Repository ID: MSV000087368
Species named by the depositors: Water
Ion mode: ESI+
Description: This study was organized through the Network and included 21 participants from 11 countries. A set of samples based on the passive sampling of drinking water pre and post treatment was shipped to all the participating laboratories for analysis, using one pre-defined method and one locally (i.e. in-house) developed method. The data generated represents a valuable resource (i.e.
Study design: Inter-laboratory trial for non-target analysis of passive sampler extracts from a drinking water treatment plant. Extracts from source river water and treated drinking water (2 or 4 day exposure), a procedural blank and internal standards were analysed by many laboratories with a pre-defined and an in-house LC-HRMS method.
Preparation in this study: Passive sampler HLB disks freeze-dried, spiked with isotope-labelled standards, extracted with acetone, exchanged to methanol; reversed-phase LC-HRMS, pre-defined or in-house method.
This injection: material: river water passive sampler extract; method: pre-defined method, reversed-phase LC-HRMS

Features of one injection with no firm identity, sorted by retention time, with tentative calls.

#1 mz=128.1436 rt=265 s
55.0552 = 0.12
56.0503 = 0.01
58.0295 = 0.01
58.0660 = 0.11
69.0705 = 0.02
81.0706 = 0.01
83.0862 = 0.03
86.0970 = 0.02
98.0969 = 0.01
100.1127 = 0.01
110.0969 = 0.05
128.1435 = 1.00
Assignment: C8H18N+; most likely C8H17N as [M+H]+. No structure assigned.
Candidates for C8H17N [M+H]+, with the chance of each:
  N-ethylhex-2-en-1-amine, CCCC=CCNCC (0.21)
  N-Ethyl-hexahydro-1H-azepine, CCN1CCCCCC1 (0.05)
  N-Ethylcyclohexylamine, CCNC1CCCCC1 (0.03)
  not listed (0.71)
Assigned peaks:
  128.1435 C8H18N+ precursor
  100.1127 C6H14N+ (loss of C2H4)
  98.0969 C6H12N+ (loss of C2H6)
  86.0970 C5H12N+ (loss of C3H6)
  83.0862 C6H11+ (loss of C2H7N)
  69.0705 C5H9+ (loss of C3H9N)
  58.0660 C3H8N+ (loss of C5H10)
  56.0503 C3H6N+ (loss of C5H12)
  55.0552 C4H7+ (loss of C4H11N)

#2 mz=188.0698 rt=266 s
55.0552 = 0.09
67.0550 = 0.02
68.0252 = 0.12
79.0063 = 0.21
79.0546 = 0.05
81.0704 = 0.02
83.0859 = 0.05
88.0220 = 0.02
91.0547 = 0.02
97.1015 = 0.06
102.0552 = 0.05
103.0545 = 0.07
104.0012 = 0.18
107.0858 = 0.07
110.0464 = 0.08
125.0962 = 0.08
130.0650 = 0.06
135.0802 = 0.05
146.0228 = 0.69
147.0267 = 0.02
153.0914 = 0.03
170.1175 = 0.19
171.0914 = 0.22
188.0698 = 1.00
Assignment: [M+H]+ of C6H10ClN5, probably Deethylatrazine, CC(C)Nc1nc(N)nc(Cl)n1. Likely class: Triazines.
Candidates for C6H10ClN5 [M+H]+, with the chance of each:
  Deethylatrazine, CC(C)Nc1nc(N)nc(Cl)n1 (0.86)
  not listed (0.14)

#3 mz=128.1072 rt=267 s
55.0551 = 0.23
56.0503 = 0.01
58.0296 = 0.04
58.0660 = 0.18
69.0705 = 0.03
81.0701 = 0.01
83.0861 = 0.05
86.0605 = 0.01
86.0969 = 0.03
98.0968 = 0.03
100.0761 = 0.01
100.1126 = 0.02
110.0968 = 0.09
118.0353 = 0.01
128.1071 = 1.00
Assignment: C7H14NO+; most likely C7H13NO as [M+H]+. No structure assigned.
Candidates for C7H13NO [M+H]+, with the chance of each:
  azepane-1-carbaldehyde, O=CN1CCCCCC1 (0.07)
  azocan-2-one, O=C1CCCCCCN1 (0.03)
  not listed (0.90)
Assigned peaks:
  128.1071 C7H14NO+ precursor
  110.0968 C7H12N+ (loss of H2O)
  100.1126 C6H14N+ (loss of CO)
  98.0968 C6H12N+ (loss of CH2O)
  86.0969 C5H12N+ (loss of C2H2O)
  86.0605 C4H8NO+ (loss of C3H6)
  83.0861 C6H11+ (loss of CH3NO)
  69.0705 C5H9+ (loss of C2H5NO)
  58.0660 C3H8N+ (loss of C4H6O)
  58.0296 C2H4NO+ (loss of C5H10)
  55.0551 C4H7+ (loss of C3H7NO)

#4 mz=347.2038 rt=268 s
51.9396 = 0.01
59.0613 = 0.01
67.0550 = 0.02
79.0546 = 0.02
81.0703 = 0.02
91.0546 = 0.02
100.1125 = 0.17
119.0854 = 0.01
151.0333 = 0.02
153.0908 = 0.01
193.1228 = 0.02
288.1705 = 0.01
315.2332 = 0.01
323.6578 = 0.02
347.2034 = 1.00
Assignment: Composition C15H32NaO7+; not identified further. This ion alone may not settle the call.

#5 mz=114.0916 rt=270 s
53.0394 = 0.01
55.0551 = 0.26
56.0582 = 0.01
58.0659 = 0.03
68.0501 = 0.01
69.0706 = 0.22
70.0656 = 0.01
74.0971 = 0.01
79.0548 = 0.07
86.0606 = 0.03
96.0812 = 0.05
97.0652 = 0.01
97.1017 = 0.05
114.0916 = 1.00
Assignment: [M+H]+ of C6H11NO, probably Caprolactam, OC1=NCCCCC1.
Candidates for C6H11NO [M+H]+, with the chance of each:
  Caprolactam, OC1=NCCCCC1 (0.79)
  not listed (0.21)
Assigned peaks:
  114.0916 C6H12NO+ precursor
  97.0652 C6H9O+ (loss of NH3)
  96.0812 C6H10N+ (loss of H2O)
  86.0606 C4H8NO+ (loss of C2H4)
  79.0548 C6H7+ (loss of H2O + NH3)
  69.0706 C5H9+ (loss of CH3NO)
  68.0501 C4H6N+ (loss of C2H6O)
  58.0659 C3H8N+ (loss of C3H4O)
  55.0551 C4H7+ (loss of C2H5NO)

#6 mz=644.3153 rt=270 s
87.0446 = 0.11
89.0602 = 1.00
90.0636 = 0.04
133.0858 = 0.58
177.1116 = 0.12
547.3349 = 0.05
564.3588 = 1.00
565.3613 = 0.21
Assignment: Fragments with one fitting formula: 133.0858 C6H13O3+, 89.0602 C4H9O2+, 87.0446 C4H7O2+. No confident formula. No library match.

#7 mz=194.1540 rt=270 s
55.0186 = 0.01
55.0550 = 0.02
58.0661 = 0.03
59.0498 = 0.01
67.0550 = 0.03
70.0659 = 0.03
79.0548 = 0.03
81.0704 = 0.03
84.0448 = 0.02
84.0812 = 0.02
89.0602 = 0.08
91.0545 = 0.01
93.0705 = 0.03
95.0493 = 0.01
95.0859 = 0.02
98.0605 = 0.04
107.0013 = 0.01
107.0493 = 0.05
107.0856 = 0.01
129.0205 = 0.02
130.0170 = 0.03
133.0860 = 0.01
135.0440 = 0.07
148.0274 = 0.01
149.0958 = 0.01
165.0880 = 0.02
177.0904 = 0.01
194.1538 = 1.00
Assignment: Tentative composition C12H20NO+. The call may need more than this one scan.
Candidates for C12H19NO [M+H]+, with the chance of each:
  1-azatricyclo[7.3.1.05,13]tridecan-2-one, O=C1CCC2CCCC3CCCN1C32 (0.12)
  not listed (0.88)
Assigned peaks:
  194.1538 C12H20NO+ precursor
  149.0958 C10H13O+ (loss of C2H7N)
  107.0856 C8H11+ (loss of C4H9NO)
  107.0493 C7H7O+ (loss of C5H13N)
  98.0605 C5H8NO+ (loss of C7H12)
  95.0859 C7H11+ (loss of C5H9NO)
  95.0493 C6H7O+ (loss of C6H13N)
  93.0705 C7H9+
  91.0545 C7H7+
  84.0812 C5H10N+
  84.0448 C4H6NO+
  81.0704 C6H9+
  79.0548 C6H7+
  70.0659 C4H8N+
  67.0550 C5H7+
  59.0498 C3H7O+
  58.0661 C3H8N+
  55.0550 C4H7+
  55.0186 C3H3O+

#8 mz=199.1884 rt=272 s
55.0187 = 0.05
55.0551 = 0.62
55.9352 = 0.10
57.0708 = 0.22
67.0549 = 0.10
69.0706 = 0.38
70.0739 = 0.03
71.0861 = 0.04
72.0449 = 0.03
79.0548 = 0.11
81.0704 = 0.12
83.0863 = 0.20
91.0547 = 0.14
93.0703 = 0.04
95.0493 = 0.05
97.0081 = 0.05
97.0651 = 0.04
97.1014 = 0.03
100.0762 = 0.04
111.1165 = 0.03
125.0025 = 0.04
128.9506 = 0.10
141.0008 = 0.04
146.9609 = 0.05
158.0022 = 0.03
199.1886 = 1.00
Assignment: Composition C12H24NO+; not identified further. What was isolated is the M+1 isotope of that ion.

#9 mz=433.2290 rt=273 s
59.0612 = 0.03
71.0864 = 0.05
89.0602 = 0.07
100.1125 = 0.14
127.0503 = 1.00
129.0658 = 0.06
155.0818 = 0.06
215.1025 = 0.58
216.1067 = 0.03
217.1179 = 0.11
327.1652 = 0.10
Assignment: Fragments with one fitting formula: 155.0818 C7H11N2O2+, 129.0658 C5H9N2O2+, 127.0503 C5H7N2O2+, 100.1125 C6H14N+, 89.0602 C4H9O2+. No confident formula. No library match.

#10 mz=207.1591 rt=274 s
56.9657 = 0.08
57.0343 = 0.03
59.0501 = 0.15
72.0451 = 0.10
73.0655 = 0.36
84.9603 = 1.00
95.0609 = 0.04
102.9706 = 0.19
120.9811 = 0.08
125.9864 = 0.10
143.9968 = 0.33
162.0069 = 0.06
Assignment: C10H23O4+; most likely C10H22O4 as [M+H]+. No structure assigned. Some main peaks are unassigned, so the spectrum may be mixed.

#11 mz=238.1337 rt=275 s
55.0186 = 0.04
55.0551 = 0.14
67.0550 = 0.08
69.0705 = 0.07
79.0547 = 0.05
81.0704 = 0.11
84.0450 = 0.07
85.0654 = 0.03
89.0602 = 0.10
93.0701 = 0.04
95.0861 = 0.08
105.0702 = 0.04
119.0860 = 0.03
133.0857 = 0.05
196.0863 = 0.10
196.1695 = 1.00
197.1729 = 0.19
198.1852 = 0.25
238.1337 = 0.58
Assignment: Losses from the precursor: C3H6 to 196.0863. Fragments with one fitting formula: 95.0861 C7H11+, 89.0602 C4H9O2+, 81.0704 C6H9+, 79.0547 C6H7+. No confident formula. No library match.

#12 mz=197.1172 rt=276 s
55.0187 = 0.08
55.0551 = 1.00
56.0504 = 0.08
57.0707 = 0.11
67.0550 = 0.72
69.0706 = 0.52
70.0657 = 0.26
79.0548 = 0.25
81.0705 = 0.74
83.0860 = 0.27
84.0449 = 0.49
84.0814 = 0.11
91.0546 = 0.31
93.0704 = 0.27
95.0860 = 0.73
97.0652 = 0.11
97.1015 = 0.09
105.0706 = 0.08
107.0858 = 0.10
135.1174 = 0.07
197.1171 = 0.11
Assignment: Fragments with one fitting formula: 135.1174 C10H15+, 107.0858 C8H11+, 97.1015 C7H13+, 97.0652 C6H9O+, 95.0860 C7H11+, 93.0704 C7H9+, 91.0546 C7H7+, 83.0860 C6H11+, 81.0705 C6H9+, 79.0548 C6H7+. No confident formula. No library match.

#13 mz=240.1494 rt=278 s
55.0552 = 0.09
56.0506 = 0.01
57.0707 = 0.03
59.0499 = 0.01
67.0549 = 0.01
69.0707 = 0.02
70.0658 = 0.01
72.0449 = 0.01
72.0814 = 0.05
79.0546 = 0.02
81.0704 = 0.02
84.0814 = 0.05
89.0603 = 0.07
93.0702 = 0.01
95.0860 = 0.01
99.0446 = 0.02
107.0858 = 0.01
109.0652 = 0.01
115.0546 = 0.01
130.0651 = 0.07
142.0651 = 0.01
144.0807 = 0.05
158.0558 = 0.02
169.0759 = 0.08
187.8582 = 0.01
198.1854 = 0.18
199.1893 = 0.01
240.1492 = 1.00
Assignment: Composition C15H18N3+; not identified further. A better scan would help confirm this.
Assigned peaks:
  240.1492 C15H18N3+ precursor
  169.0759 C11H9N2+ (loss of C4H9N)
  144.0807 C10H10N+ (loss of C5H8N2)
  142.0651 C10H8N+ (loss of C5H10N2)
  130.0651 C9H8N+
  115.0546 C9H7+
  107.0858 C8H11+
  95.0860 C7H11+
  93.0702 C7H9+
  84.0814 C5H10N+
  81.0704 C6H9+
  79.0546 C6H7+
  72.0814 C4H10N+
  70.0658 C4H8N+
  69.0707 C5H9+
  67.0549 C5H7+
  57.0707 C4H9+
  55.0552 C4H7+

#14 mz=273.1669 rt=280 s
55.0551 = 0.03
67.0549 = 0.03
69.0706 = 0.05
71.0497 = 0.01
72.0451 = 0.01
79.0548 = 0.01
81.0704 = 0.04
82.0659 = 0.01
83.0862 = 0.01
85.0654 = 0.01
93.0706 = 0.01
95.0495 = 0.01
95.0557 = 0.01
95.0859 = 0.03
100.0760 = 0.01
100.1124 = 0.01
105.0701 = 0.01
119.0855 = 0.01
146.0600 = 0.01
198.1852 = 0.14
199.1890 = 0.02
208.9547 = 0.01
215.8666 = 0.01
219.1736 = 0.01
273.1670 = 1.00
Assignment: C12H26NaO5+; most likely C12H26O5 as [M+Na]+. No structure assigned. Likely class: Organooxygen compounds. This ion alone may not settle the call.
Assigned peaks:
  273.1670 C12H26NaO5+ precursor
  119.0855 C9H11+
  105.0701 C8H9+
  95.0859 C7H11+
  95.0495 C6H7O+
  93.0706 C7H9+
  85.0654 C5H9O+
  83.0862 C6H11+
  81.0704 C6H9+
  79.0548 C6H7+
  71.0497 C4H7O+
  69.0706 C5H9+
  67.0549 C5H7+
  55.0551 C4H7+

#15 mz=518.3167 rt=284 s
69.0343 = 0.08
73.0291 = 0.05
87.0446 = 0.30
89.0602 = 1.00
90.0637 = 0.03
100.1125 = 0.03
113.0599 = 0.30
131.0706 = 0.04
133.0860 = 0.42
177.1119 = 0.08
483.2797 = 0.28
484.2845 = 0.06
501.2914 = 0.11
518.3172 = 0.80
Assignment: C22H48NO12+; most likely C22H44O12 as [M+NH4]+. No structure assigned.
Candidates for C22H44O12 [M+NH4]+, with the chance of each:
  COC(=O)CCOCCOCCOCCOCCOCCOCCOCCOCCOCCO (0.17)
  O=CCOCCOCCOCCOCCOCCOCCOCCOCCOCCOCCO (in silico) (0.04)
  not listed (0.79)
Assigned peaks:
  518.3172 C22H48NO12+ precursor
  501.2914 C22H45O12+ (loss of NH3)
  483.2797 C22H43O11+ (loss of H2O + NH3)
  177.1119 C8H17O4+
  133.0860 C6H13O3+
  131.0706 C6H11O3+
  113.0599 C6H9O2+
  89.0602 C4H9O2+
  87.0446 C4H7O2+
  73.0291 C3H5O2+
  69.0343 C4H5O+

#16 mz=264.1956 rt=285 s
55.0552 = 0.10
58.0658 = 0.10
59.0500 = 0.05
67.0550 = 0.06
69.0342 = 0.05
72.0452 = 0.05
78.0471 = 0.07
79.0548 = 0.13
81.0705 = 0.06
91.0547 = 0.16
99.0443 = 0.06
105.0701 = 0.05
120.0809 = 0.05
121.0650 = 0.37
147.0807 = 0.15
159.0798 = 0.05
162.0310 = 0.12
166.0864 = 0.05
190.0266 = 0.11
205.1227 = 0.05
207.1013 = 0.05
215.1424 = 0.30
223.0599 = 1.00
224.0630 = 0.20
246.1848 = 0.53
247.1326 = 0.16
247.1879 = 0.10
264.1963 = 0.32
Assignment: Composition C16H26NO2+; not identified further.

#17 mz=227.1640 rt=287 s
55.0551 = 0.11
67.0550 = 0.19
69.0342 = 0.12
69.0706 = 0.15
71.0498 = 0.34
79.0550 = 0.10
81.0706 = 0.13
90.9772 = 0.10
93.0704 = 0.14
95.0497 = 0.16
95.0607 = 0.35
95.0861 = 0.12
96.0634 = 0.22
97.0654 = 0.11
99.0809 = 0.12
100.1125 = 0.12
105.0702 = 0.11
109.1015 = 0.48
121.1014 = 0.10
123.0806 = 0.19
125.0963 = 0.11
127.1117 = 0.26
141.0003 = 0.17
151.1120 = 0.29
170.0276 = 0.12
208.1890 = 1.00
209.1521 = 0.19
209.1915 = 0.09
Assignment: C13H23O3+; most likely C13H22O3 as [M+H]+. No structure assigned.
Assigned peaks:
  151.1120 C10H15O+ (loss of C3H8O2)
  127.1117 C8H15O+
  125.0963 C8H13O+
  123.0806 C8H11O+
  121.1014 C9H13+
  109.1015 C8H13+
  105.0702 C8H9+
  99.0809 C6H11O+
  97.0654 C6H9O+
  95.0861 C7H11+
  95.0497 C6H7O+
  93.0704 C7H9+
  81.0706 C6H9+
  79.0550 C6H7+
  71.0498 C4H7O+
  69.0706 C5H9+
  69.0342 C4H5O+
  67.0550 C5H7+
  55.0551 C4H7+

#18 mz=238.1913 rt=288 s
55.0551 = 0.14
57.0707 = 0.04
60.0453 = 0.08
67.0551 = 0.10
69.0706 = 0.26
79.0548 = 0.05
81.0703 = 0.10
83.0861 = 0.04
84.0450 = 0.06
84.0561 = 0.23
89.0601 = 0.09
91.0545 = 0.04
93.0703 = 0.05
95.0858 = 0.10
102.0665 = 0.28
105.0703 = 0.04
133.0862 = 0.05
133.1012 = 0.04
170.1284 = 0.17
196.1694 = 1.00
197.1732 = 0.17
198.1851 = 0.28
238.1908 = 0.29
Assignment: Tentative composition C13H24N3O+. The call may need more than this one scan.
Assigned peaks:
  238.1908 C13H24N3O+ precursor
  198.1851 C12H24NO+ (loss of CN2)
  196.1694 C12H22NO+ (loss of CH2N2)
  170.1284 C8H16N3O+ (loss of C5H8)
  102.0665 C3H8N3O+
  95.0858 C7H11+
  93.0703 C7H9+
  91.0545 C7H7+
  84.0561 C3H6N3+
  84.0450 C4H6NO+
  83.0861 C6H11+
  81.0703 C6H9+
  79.0548 C6H7+
  69.0706 C5H9+
  67.0551 C5H7+
  60.0453 C2H6NO+
  55.0551 C4H7+

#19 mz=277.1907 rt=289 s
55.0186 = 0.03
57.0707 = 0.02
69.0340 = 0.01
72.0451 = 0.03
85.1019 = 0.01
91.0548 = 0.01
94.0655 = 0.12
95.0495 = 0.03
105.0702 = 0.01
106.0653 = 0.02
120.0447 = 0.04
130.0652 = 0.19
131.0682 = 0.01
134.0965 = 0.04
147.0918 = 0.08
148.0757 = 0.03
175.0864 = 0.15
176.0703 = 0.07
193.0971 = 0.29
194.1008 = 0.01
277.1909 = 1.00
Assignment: C16H25N2O2+; most likely C16H24N2O2 as [M+H]+. No structure assigned.
Assigned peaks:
  277.1909 C16H25N2O2+ precursor
  193.0971 C10H13N2O2+ (loss of C6H12)
  176.0703 C10H10NO2+
  175.0864 C10H11N2O+
  148.0757 C9H10NO+
  147.0918 C9H11N2+
  134.0965 C9H12N+
  130.0652 C9H8N+
  120.0447 C7H6NO+
  106.0653 C7H8N+
  95.0495 C6H7O+
  94.0655 C6H8N+
  72.0451 C3H6NO+
  57.0707 C4H9+
  55.0186 C3H3O+
